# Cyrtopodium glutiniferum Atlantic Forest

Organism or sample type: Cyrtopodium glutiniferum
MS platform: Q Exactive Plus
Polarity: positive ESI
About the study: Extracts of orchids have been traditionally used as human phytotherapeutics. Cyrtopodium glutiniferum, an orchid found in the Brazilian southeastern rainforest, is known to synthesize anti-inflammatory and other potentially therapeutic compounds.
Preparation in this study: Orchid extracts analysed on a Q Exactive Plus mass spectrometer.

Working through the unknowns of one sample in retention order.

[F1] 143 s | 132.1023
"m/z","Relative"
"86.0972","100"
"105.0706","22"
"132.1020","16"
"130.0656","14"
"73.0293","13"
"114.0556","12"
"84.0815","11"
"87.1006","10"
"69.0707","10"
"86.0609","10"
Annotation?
C6H14NO2+; most likely C6H13NO2 as [M+H]+. No structure assigned.
Assigned peaks: 69.0707: C5H9+ (CH5NO2 lost) | 73.0293: C3H5O2+ (C3H9N lost) | 84.0815: C5H10N+ (CH4O2 lost) | 86.0609: C4H8NO+ (C2H6O lost) | 86.0972: C5H12N+ (CH2O2 lost) | 132.1020: C6H14NO2+ (precursor)

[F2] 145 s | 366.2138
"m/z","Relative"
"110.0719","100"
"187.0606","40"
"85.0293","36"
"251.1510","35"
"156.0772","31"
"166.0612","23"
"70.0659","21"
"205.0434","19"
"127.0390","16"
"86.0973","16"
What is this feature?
Low-mass fragments fit 156.0772 C6H10N3O2+, 110.0719 C5H8N3+, 86.0973 C5H12N+, 85.0293 C4H5O2+, 70.0659 C4H8N+. Commonly read as 110.0719 (histidine immonium), 86.0973 (leucine or isoleucine immonium), 70.0659 (proline immonium), though other structures fit. No confident formula. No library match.

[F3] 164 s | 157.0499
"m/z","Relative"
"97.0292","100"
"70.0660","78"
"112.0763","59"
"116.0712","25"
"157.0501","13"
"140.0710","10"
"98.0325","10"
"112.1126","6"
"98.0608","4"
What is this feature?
Losses from the precursor: C2H4O2 to 97.0292. Low-mass fragments fit 97.0292 C5H5O2+. No confident formula. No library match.

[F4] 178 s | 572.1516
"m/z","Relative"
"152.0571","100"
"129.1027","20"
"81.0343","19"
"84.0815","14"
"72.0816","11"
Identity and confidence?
Best ion formula, uncertain: C20H27N7O11P+. Class: Pyrimidine nucleotides.
Assigned peaks: 72.0816: C4H10N+ | 81.0343: C5H5O+ | 84.0815: C5H10N+ | 129.1027: C6H13N2O+ | 152.0571: C5H6N5O+

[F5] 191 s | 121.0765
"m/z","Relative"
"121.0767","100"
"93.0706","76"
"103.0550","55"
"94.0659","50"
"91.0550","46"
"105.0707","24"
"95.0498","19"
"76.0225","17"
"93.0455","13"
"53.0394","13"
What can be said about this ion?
C7H9N2+; most likely C7H8N2 as [M+H]+. No structure assigned.

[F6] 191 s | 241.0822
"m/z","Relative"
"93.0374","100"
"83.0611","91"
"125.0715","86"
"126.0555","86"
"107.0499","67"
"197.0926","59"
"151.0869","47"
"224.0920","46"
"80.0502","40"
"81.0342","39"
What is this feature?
The ion is C10H13N2O5+.
Assigned peaks: 80.0502: C5H6N+ (C5H7NO5 lost) | 81.0342: C5H5O+ (C5H8N2O4 lost) | 83.0611: C4H7N2+ (C6H6O5 lost) | 107.0499: C7H7O+ (C3H6N2O4 lost) | 125.0715: C6H9N2O+ (C4H4O4 lost) | 126.0555: C6H8NO2+ (C4H5NO3 lost) | 151.0869: C8H11N2O+ (C2H2O4 lost) | 197.0926: C9H13N2O3+ (CO2 lost)

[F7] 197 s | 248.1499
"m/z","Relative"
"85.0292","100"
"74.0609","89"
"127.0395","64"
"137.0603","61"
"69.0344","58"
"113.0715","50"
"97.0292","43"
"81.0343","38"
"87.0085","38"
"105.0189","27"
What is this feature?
C11H22NO5+; most likely C11H21NO5 as [M+H]+. No structure assigned.
Assigned peaks: 69.0344: C4H5O+ (C7H17NO4 lost) | 74.0609: C3H8NO+ (C8H14O4 lost) | 81.0343: C5H5O+ (C6H17NO4 lost) | 85.0292: C4H5O2+ (C7H17NO3 lost) | 87.0085: C3H3O3+ (C8H19NO2 lost) | 97.0292: C5H5O2+ (C6H17NO3 lost) | 105.0189: C3H5O4+ (C8H17NO lost) | 127.0395: C6H7O3+ (C5H15NO2 lost) | 137.0603: C8H9O2+ (C3H13NO3 lost)

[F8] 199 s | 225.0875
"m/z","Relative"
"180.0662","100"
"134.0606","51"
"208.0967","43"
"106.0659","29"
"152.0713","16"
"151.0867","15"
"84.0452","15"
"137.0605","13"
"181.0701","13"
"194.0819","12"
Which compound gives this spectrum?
C10H13N2O4+; most likely C10H12N2O4 as [M+H]+. No structure assigned.
Assigned peaks: 84.0452: C4H6NO+ (C6H7NO3 lost) | 106.0659: C7H8N+ (C3H5NO4 lost) | 134.0606: C8H8NO+ (C2H5NO3 lost) | 137.0605: C8H9O2+ (C2H4N2O2 lost) | 151.0867: C8H11N2O+ (C2H2O3 lost) | 152.0713: C8H10NO2+ (C2H3NO2 lost) | 180.0662: C9H10NO3+ (CH3NO lost)

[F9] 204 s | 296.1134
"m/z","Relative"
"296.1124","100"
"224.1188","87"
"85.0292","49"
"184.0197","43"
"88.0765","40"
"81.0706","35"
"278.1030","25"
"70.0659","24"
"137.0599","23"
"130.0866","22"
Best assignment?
Losses from the precursor: H2O to 278.1030. Low-mass fragments fit 130.0866 C6H12NO2+, 88.0765 C4H10NO+, 85.0292 C4H5O2+, 81.0706 C6H9+, 70.0659 C4H8N+. Commonly read as 70.0659 (proline immonium), though other structures fit. No confident formula. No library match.

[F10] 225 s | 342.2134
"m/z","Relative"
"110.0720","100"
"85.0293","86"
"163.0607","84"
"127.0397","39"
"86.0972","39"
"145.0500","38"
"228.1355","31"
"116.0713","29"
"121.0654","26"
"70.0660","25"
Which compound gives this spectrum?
Best ion formula, uncertain: C14H32NO8+. Another ion of the same compound would help confirm this.
Assigned peaks: 70.0660: C4H8N+ | 85.0293: C4H5O2+ | 86.0972: C5H12N+ | 116.0713: C5H10NO2+ | 121.0654: C8H9O+ | 127.0397: C6H7O3+ | 145.0500: C6H9O4+ (C8H23NO4 lost) | 163.0607: C6H11O5+ (C8H21NO3 lost)

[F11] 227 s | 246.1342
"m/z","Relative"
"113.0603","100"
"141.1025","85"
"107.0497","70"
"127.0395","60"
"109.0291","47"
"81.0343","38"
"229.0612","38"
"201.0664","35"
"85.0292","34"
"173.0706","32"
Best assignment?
Best ion formula, uncertain: C11H20NO5+. Another ion of the same compound would help confirm this.
Assigned peaks: 81.0343: C5H5O+ (C6H15NO4 lost) | 85.0292: C4H5O2+ (C7H15NO3 lost) | 107.0497: C7H7O+ (C4H13NO4 lost) | 109.0291: C6H5O2+ (C5H15NO3 lost) | 113.0603: C6H9O2+ (C5H11NO3 lost) | 127.0395: C6H7O3+ (C5H13NO2 lost)

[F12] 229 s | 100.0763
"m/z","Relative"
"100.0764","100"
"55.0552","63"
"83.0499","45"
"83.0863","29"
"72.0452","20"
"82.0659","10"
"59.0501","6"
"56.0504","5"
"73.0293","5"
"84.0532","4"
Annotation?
C5H10NO+; most likely C5H9NO as [M+H]+. No structure assigned.
Assigned peaks: 55.0552: C4H7+ (CH3NO lost) | 56.0504: C3H6N+ (C2H4O lost) | 59.0501: C3H7O+ (C2H3N lost) | 72.0452: C3H6NO+ (C2H4 lost) | 82.0659: C5H8N+ (H2O lost) | 83.0499: C5H7O+ (NH3 lost) | 100.0764: C5H10NO+ (precursor)

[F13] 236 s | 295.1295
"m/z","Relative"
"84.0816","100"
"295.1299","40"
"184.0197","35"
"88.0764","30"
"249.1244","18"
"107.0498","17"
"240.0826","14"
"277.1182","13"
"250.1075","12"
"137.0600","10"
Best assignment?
C14H19N2O5+; most likely C14H18N2O5 as [M+H]+. No structure assigned.
Assigned peaks: 84.0816: C5H10N+ | 88.0764: C4H10NO+ | 107.0498: C7H7O+ (C7H12N2O4 lost) | 137.0600: C8H9O2+ (C6H10N2O3 lost) | 249.1244: C13H17N2O3+ (CH2O2 lost) | 295.1299: C14H19N2O5+ (precursor)

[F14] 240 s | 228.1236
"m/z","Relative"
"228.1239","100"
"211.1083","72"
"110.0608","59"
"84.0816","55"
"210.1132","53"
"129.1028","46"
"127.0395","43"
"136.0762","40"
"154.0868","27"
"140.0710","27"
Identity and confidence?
The ion is C11H18NO4+.
Assigned peaks: 84.0816: C5H10N+ (C6H8O4 lost) | 110.0608: C6H8NO+ (C5H10O3 lost) | 127.0395: C6H7O3+ (C5H11NO lost) | 136.0762: C8H10NO+ (C3H8O3 lost) | 140.0710: C7H10NO2+ (C4H8O2 lost) | 154.0868: C8H12NO2+ (C3H6O2 lost) | 210.1132: C11H16NO3+ (H2O lost) | 228.1239: C11H18NO4+ (precursor)

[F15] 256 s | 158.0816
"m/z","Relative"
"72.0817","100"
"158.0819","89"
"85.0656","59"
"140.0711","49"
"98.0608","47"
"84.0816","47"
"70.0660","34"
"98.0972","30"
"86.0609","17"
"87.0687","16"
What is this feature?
C7H12NO3+; most likely C7H11NO3 as [M+H]+. No structure assigned.
Assigned peaks: 70.0660: C4H8N+ (C3H4O3 lost) | 72.0817: C4H10N+ (C3H2O3 lost) | 84.0816: C5H10N+ (C2H2O3 lost) | 85.0656: C5H9O+ (C2H3NO2 lost) | 86.0609: C4H8NO+ (C3H4O2 lost) | 98.0608: C5H8NO+ (C2H4O2 lost) | 140.0711: C7H10NO2+ (H2O lost) | 158.0819: C7H12NO3+ (precursor)

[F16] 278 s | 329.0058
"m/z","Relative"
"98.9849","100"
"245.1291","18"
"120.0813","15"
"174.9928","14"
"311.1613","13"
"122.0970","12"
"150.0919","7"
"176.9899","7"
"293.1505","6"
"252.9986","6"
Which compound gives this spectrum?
Low-mass fragments fit 122.0970 C8H12N+, 120.0813 C8H10N+. Commonly read as 120.0813 (phenylalanine immonium), though other structures fit. No confident formula. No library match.

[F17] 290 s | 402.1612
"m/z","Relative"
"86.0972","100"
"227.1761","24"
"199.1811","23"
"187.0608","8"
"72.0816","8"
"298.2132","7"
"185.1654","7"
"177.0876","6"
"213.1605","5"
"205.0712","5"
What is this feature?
Best ion formula, uncertain: C14H28NO12+. Another ion of the same compound would help confirm this.
Assigned peaks: 72.0816: C4H10N+ | 86.0972: C5H12N+ | 187.0608: C8H11O5+ | 205.0712: C8H13O6+ (C6H15NO6 lost)

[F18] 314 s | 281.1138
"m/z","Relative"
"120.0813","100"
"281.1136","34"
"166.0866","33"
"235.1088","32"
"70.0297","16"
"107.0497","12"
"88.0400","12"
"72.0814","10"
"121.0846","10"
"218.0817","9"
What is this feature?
[M+H]+ of C13H16N2O5; a weak lead is Asp-Phe, NC(CC(=O)O)C(=O)NC(Cc1ccccc1)C(=O)O or something close to it. Class: Carboxylic acids and derivatives.
Structure candidates for C13H16N2O5 [M+H]+, most likely first: Asp-Phe, NC(CC(=O)O)C(=O)NC(Cc1ccccc1)C(=O)O: 69% | beta-aspartyl-phenylalanine, NC(CC(=O)NC(Cc1ccccc1)C(=O)O)C(=O)O: 9% | not listed: 22%
Assigned peaks: 70.0297: C3H4NO+ | 72.0814: C4H10N+ | 88.0400: C3H6NO2+ (C10H11NO3 lost) | 107.0497: C7H7O+ (C6H10N2O4 lost) | 120.0813: C8H10N+ (C5H7NO5 lost) | 166.0866: C9H12NO2+ (C4H5NO3 lost) | 218.0817: C12H12NO3+ (CH5NO2 lost) | 235.1088: C12H15N2O3+ (CH2O2 lost) | 281.1136: C13H17N2O5+ (precursor)

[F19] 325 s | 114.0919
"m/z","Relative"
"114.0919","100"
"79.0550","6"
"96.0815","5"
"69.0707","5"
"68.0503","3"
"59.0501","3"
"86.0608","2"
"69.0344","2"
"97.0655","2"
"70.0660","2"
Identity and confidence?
C6H12NO+; most likely C6H11NO as [M+H]+. No structure assigned.
Structure candidates for C6H13NO2 [M+H-H2O]+, most likely first: Aminocaproic acid, NCCCCCC(=O)O: 8% | Leucine, CC(C)CC(N)C(=O)O: 3% | not listed: 89%
Assigned peaks: 59.0501: C3H7O+ (C3H5N lost) | 68.0503: C4H6N+ (C2H6O lost) | 69.0344: C4H5O+ (C2H7N lost) | 69.0707: C5H9+ (CH3NO lost) | 70.0660: C4H8N+ (C2H4O lost) | 79.0550: C6H7+ (H2O + NH3 lost) | 86.0608: C4H8NO+ (C2H4 lost) | 96.0815: C6H10N+ (H2O lost) | 97.0655: C6H9O+ (NH3 lost) | 114.0919: C6H12NO+ (precursor)

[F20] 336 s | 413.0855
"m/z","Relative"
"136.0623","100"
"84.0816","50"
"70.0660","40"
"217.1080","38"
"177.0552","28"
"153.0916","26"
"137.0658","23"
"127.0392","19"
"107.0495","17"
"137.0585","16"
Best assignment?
Low-mass fragments fit 136.0623 C5H6N5+, 127.0392 C6H7O3+, 107.0495 C7H7O+, 84.0816 C5H10N+. Commonly read as 136.0623 (protonated adenine), 84.0816 (lysine or pipecolate immonium), though other structures fit. No confident formula. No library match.

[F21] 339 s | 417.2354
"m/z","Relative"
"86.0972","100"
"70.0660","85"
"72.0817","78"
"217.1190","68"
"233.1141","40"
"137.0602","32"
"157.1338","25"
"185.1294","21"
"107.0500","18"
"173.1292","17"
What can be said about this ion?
C18H33N4O7+; most likely C18H32N4O7 as [M+H]+. No structure assigned. Class: Polypeptides. This scan alone may not settle the call.
Structure candidates for C18H32N4O7 [M+H]+, most likely first: CC(C)C(N)C(=O)NC(C(=O)N1CCCC1C(=O)NC(C(=O)O)C(C)O)C(C)O (in silico): 12% | not listed: 88%
Assigned peaks: 70.0660: C4H8N+ | 72.0817: C4H10N+ | 86.0972: C5H12N+ | 107.0500: C7H7O+ | 137.0602: C8H9O2+ | 157.1338: C8H17N2O+ | 173.1292: C8H17N2O2+ | 185.1294: C9H17N2O2+ | 217.1190: C9H17N2O4+ | 233.1141: C9H17N2O5+ (C9H16N2O2 lost)

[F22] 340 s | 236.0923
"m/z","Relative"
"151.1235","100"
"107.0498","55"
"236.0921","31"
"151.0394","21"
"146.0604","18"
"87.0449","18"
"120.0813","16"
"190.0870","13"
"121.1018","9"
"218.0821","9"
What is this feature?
C12H14NO4+; most likely C12H13NO4 as [M+H]+. No structure assigned.
Assigned peaks: 87.0449: C4H7O2+ (C8H7NO2 lost) | 107.0498: C7H7O+ (C5H7NO3 lost) | 120.0813: C8H10N+ (C4H4O4 lost) | 121.1018: C9H13+ (C3HNO4 lost) | 146.0604: C9H8NO+ (C3H6O3 lost) | 151.0394: C8H7O3+ (C4H7NO lost) | 190.0870: C11H12NO2+ (CH2O2 lost) | 218.0821: C12H12NO3+ (H2O lost) | 236.0921: C12H14NO4+ (precursor)

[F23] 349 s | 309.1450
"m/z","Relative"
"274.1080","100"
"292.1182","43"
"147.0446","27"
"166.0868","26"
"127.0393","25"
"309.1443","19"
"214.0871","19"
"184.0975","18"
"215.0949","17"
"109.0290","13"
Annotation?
Best ion formula, uncertain: C15H21N2O5+.
Assigned peaks: 109.0290: C6H5O2+ | 127.0393: C6H7O3+ (C9H14N2O2 lost) | 147.0446: C9H7O2+ (C6H14N2O3 lost) | 166.0868: C9H12NO2+ (C6H9NO3 lost) | 184.0975: C9H14NO3+ (C6H7NO2 lost) | 214.0871: C13H12NO2+ (C2H9NO3 lost) | 215.0949: C13H13NO2+• | 274.1080: C15H16NO4+ (H2O + NH3 lost) | 309.1443: C15H21N2O5+ (precursor)

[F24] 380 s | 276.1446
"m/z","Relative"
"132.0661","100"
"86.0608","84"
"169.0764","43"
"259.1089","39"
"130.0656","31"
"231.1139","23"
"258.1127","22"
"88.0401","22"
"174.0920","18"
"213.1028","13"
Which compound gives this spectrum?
C12H22NO6+; most likely C12H21NO6 as [M+H]+. No structure assigned. Class: Carboxylic acids and derivatives.
Assigned peaks: 86.0608: C4H8NO+ (C8H14O5 lost) | 88.0401: C3H6NO2+ (C9H16O4 lost) | 130.0656: C9H8N+ (C3H14O6 lost) | 132.0661: C5H10NO3+ (C7H12O3 lost) | 174.0920: C11H12NO+ (CH10O5 lost)

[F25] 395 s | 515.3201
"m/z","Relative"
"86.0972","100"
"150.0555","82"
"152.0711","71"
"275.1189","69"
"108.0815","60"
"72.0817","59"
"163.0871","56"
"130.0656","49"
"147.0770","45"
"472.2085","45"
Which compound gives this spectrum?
C23H43N6O7+; most likely C23H42N6O7 as [M+H]+. No structure assigned. Class: Carboxylic acids and derivatives. This scan alone may not settle the call.
Assigned peaks: 72.0817: C4H10N+ | 86.0972: C5H12N+ | 108.0815: C7H10N+ | 130.0656: C9H8N+ | 147.0770: C5H11N2O3+ | 150.0555: C8H8NO2+ | 152.0711: C8H10NO2+ | 163.0871: C9H11N2O+ | 275.1189: C18H15N2O+

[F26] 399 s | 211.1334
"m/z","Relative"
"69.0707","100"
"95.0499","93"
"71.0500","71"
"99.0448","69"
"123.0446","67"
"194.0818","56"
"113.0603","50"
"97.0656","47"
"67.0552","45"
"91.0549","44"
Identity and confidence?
Low-mass fragments fit 123.0446 C7H7O2+, 113.0603 C6H9O2+, 99.0448 C5H7O2+, 97.0656 C6H9O+, 95.0499 C6H7O+, 91.0549 C7H7+, 71.0500 C4H7O+. Commonly read as 91.0549 (benzyl or tropylium), though other structures fit. No confident formula. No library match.

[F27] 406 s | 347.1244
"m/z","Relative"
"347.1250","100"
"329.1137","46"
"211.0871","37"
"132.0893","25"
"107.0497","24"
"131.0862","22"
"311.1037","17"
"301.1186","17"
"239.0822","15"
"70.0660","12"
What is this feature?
C17H19N2O6+; most likely C17H18N2O6 as [M+H]+. No structure assigned.
Assigned peaks: 70.0660: C4H8N+ | 107.0497: C7H7O+ | 131.0862: C10H11+ | 211.0871: C13H11N2O+ (C4H8O5 lost) | 239.0822: C14H11N2O2+ (C3H8O4 lost) | 311.1037: C17H15N2O4+ (2 H2O lost) | 347.1250: C17H19N2O6+ (precursor)

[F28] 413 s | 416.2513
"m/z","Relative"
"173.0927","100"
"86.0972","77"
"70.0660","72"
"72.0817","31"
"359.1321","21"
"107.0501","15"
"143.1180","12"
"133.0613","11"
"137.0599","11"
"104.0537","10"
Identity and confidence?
Low-mass fragments fit 173.0927 C7H13N2O3+, 107.0501 C7H7O+, 86.0972 C5H12N+. Commonly read as 86.0972 (leucine or isoleucine immonium), though other structures fit. No confident formula. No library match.

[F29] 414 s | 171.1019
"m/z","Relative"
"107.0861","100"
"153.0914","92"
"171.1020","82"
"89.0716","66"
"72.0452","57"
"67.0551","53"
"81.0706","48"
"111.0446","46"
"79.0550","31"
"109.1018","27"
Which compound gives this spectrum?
C9H15O3+; most likely C9H14O3 as [M+H]+. No structure assigned.
Assigned peaks: 67.0551: C5H7+ (C4H8O3 lost) | 79.0550: C6H7+ (C3H8O3 lost) | 81.0706: C6H9+ (C3H6O3 lost) | 107.0861: C8H11+ (CH2O2 + H2O lost) | 109.1018: C8H13+ (CH2O3 lost) | 111.0446: C6H7O2+ (C3H8O lost) | 153.0914: C9H13O2+ (H2O lost) | 171.1020: C9H15O3+ (precursor)

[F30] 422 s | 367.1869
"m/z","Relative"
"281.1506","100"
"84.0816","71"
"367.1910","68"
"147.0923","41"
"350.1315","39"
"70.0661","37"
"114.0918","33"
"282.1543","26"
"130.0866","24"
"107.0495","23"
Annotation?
Low-mass fragments fit 147.0923 C9H11N2+, 130.0866 C6H12NO2+, 114.0918 C6H12NO+, 107.0495 C7H7O+, 84.0816 C5H10N+. Commonly read as 84.0816 (lysine or pipecolate immonium), though other structures fit. Tentative formulas, best first: C18H27N2O6+ (68% of fragment height). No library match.
